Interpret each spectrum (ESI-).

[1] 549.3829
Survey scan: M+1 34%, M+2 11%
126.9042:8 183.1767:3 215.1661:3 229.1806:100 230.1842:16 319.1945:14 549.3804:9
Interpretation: Candidate ion formulas, none certain: C29H57O7S-, score 0.27. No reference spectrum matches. Retention 9.0 min.

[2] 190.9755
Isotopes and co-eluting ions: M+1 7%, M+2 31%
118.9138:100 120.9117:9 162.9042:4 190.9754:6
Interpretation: Best ion formula, uncertain: C6H4ClO5-. Much of the strong signal is not assigned to this ion. Retention 0.5 min.

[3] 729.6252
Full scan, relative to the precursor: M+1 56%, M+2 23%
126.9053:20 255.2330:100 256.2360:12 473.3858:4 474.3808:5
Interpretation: Candidate ion formulas, none certain: C43H85O8-, score 0.56. Under C43H85O8-: main product ions: 473.3858 C27H53O6-, 255.2330 C16H31O2-. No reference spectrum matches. Retention 8.9 min.

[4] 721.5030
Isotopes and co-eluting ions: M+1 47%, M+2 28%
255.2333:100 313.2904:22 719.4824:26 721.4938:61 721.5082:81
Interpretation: Best ion formula, uncertain: C38H74O10P-. Retention 10.3 min.
Peak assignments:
  255.2333 C16H31O2-
  313.2904 C23H37-
  721.5082 C38H74O10P- precursor

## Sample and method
Organism: Asparagopsis taxiformis
Instrument: Bruker timsTOF
Run details: sampling year: 2021; time: Winter; material: gametophyte thalli; extract: crude extract; fractiontype: Crude
Title: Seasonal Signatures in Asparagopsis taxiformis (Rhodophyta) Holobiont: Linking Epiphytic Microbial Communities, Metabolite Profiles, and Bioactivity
